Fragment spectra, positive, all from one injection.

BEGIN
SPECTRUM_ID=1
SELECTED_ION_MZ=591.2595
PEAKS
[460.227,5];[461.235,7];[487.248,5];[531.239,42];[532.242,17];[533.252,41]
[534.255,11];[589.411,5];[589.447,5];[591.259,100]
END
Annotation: Ion C35H35N4O5+, likely [M+H]+ of C35H34N4O5; structure open. This scan alone may not settle the call. Confidence 0.71. RT 467 s.

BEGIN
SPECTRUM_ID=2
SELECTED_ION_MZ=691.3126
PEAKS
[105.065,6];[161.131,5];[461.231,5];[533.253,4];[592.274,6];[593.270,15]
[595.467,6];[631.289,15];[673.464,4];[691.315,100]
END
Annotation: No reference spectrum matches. No formula scored well. Fragments with one fitting formula: 105.065 C3H9N2O2+. RT 467 s.

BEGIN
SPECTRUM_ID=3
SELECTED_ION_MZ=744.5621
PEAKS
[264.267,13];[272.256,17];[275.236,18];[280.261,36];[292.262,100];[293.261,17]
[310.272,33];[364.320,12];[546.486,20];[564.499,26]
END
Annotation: The ion is C41H78NO10+. This scan alone may not settle the call. RT 489 s.

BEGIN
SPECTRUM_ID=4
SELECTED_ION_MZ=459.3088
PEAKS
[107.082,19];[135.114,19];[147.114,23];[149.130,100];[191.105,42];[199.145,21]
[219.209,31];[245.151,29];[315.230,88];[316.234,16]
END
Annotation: Ion formula probably C28H43O5+. This scan alone may not settle the call. Some main peaks are unassigned, so the spectrum may be mixed. RT 438 s.

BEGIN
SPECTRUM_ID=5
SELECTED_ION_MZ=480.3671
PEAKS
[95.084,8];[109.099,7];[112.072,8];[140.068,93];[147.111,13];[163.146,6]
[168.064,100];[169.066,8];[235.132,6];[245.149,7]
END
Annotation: Ion formula probably C28H50NO5+. This scan alone may not settle the call. Some main peaks are unassigned, so the spectrum may be mixed. RT 488 s.

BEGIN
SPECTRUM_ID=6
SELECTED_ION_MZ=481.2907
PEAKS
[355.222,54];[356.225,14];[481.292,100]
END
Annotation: Ion C28H42NaO5+, likely [M+Na]+ of C28H42O5; structure open. This scan alone may not settle the call. Confidence 0.78. RT 439 s.
Candidates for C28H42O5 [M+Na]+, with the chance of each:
Chaxine B, CC(C)C(C)C=CC(C)C1CCC2C(=CC(=O)OC3(C)CCC(O)CC3=O)C(=O)CCC21C, p=0.30
CC(C)C(C)C=CC(C)C1CCC2C(=CC(=O)OC3CCC(C)(O)C(=O)C3)C(=O)CCC21C, p=0.03
not listed, p=0.67

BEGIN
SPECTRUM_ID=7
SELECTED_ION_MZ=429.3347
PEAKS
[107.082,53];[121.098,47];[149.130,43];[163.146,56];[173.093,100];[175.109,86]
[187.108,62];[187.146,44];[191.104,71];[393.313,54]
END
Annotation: The ion is C28H45O3+. This scan alone may not settle the call. Some main peaks are unassigned, so the spectrum may be mixed. RT 488 s.

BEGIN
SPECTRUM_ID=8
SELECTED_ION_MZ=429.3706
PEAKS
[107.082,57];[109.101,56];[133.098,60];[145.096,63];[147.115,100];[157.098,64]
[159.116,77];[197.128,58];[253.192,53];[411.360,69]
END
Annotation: Ion formula probably C29H49O2+. This scan alone may not settle the call. Some main peaks are unassigned, so the spectrum may be mixed. RT 481 s.

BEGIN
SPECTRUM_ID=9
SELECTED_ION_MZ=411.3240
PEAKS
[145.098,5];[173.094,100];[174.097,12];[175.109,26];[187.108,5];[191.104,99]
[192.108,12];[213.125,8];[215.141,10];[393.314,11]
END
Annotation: The ion is C28H43O2+. This scan alone may not settle the call. Some main peaks are unassigned, so the spectrum may be mixed. RT 466 s.

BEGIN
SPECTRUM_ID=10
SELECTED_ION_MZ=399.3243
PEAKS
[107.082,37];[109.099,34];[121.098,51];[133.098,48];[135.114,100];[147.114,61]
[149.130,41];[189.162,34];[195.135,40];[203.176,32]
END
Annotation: Ion formula probably C27H43O2+. This scan alone may not settle the call. Some main peaks are unassigned, so the spectrum may be mixed. RT 466 s.

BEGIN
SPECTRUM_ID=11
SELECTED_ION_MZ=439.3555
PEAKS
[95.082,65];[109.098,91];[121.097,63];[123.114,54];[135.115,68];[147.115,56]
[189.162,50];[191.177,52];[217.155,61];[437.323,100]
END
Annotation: Ion formula probably C30H47O2+. Some main peaks are unassigned, so the spectrum may be mixed. RT 484 s.

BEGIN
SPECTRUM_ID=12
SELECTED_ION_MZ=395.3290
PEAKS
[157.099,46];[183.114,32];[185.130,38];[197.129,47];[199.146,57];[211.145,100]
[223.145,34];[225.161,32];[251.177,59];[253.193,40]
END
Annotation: Ion formula probably C28H43O+. This ion alone may not settle the call. Some main peaks are unassigned, so the spectrum may be mixed. RT 488 s.

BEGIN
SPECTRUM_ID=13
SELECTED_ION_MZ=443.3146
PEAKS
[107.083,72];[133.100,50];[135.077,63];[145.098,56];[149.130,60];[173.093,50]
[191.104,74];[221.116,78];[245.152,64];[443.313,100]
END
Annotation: The ion is C28H43O4+. This scan alone may not settle the call. Some main peaks are unassigned, so the spectrum may be mixed. RT 458 s.

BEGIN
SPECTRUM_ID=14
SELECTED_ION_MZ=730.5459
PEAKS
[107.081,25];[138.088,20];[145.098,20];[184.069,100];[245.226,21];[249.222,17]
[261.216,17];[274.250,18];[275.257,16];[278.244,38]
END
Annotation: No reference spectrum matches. No formula scored well. Fragments with one fitting formula: 107.081 C3H11N2O2+. RT 483 s.

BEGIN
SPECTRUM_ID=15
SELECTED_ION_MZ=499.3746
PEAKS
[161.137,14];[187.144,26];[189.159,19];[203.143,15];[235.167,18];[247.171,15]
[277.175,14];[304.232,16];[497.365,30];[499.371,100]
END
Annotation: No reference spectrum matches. No formula scored well. RT 449 s.

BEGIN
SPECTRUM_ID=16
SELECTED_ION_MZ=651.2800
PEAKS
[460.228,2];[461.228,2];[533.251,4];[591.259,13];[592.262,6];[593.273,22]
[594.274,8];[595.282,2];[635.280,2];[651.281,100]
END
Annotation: Ion formula probably C37H39N4O7+. This scan alone may not settle the call. Confidence 0.73. RT 455 s.

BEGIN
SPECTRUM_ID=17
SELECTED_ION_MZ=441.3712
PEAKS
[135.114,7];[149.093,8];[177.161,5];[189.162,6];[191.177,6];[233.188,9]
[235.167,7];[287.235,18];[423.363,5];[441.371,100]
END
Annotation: The ion is C30H49O2+. This scan alone may not settle the call. RT 490 s.

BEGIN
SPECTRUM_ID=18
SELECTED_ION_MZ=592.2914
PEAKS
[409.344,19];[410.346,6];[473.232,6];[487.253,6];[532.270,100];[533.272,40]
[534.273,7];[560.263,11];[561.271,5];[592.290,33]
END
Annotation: Ion C35H38N5O4+, likely [M+H]+ of C35H37N5O4; structure open. Confidence 0.72. RT 433 s.

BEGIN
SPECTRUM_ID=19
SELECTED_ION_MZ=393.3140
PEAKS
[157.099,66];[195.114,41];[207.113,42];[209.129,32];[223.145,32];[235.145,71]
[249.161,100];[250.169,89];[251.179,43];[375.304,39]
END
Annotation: Ion formula probably C28H41O+. This ion alone may not settle the call. Some main peaks are unassigned, so the spectrum may be mixed. RT 478 s.

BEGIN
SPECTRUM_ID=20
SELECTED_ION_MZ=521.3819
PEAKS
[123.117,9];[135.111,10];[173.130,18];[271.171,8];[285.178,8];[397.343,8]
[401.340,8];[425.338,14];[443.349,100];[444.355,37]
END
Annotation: The ion is C31H53O6+. This scan alone may not settle the call. RT 477 s.

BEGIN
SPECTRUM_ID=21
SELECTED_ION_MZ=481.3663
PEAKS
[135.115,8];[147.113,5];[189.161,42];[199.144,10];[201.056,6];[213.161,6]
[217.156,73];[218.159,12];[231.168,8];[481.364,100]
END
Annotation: The ion is C32H49O3+. This scan alone may not settle the call. Some main peaks are unassigned, so the spectrum may be mixed. RT 476 s.

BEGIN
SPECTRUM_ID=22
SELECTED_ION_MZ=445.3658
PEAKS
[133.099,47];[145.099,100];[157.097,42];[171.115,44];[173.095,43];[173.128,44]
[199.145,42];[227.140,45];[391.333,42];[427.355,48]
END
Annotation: Ion formula probably C29H49O3+. Some main peaks are unassigned, so the spectrum may be mixed. RT 485 s.

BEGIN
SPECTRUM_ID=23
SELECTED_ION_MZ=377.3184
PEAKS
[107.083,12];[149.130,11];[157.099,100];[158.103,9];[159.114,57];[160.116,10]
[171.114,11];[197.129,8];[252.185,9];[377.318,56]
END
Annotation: Ion formula probably C28H41+. This scan alone may not settle the call. Some main peaks are unassigned, so the spectrum may be mixed. RT 488 s.

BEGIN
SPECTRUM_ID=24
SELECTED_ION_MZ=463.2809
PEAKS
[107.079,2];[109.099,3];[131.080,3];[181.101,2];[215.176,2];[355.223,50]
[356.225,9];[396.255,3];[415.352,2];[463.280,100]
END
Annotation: Ion formula probably C28H40NaO4+. Confidence 0.65. RT 465 s.
Candidates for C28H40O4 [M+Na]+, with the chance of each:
Jiangxienone, CC(C)C(C)C=CC(C)C1CCC2C(=CC(=O)OC3(C)CCC=CC3=O)C(=O)CCC21C, p=0.43
not listed, p=0.57

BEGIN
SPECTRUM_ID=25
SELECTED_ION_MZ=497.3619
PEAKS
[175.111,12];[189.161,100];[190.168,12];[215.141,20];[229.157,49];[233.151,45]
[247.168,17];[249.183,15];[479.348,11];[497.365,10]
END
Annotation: The ion is C32H49O4+. This scan alone may not settle the call. Some main peaks are unassigned, so the spectrum may be mixed. RT 469 s.

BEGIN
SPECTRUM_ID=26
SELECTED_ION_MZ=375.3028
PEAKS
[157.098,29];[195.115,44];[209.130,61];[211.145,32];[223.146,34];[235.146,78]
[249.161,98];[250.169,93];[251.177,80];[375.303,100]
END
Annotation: Ion formula probably C28H39+. This scan alone may not settle the call. Some main peaks are unassigned, so the spectrum may be mixed. RT 477 s.

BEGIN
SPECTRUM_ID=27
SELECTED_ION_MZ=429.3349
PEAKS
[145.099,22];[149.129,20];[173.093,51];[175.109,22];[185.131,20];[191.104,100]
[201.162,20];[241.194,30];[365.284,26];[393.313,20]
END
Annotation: The ion is C28H45O3+. This scan alone may not settle the call. Some main peaks are unassigned, so the spectrum may be mixed. RT 447 s.

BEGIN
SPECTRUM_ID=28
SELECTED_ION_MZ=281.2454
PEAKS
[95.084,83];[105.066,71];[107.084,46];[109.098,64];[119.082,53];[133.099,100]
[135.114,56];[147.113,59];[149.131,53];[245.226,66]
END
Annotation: The ion is C18H33O2+. This scan alone may not settle the call. Some main peaks are unassigned, so the spectrum may be mixed. RT 443 s.

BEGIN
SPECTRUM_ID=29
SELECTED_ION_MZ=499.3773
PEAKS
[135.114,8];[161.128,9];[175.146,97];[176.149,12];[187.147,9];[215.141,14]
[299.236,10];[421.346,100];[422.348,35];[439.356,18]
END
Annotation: The ion is C32H51O4+. This scan alone may not settle the call. Some main peaks are unassigned, so the spectrum may be mixed. RT 491 s.

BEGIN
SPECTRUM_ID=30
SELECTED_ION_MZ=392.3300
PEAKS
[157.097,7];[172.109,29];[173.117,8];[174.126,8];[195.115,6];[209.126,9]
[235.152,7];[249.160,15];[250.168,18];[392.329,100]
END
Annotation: Ion formula probably C28H42N+. This scan alone may not settle the call. RT 447 s.

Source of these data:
Organism: Atta texana
Instrument: maXis
Run details: material: fungus garden; setting: fungus garden layer A; extract: dichloromethane-methanol (2:1); method: C18 reversed phase LC, maXis Q-TOF, ESI positive
Project: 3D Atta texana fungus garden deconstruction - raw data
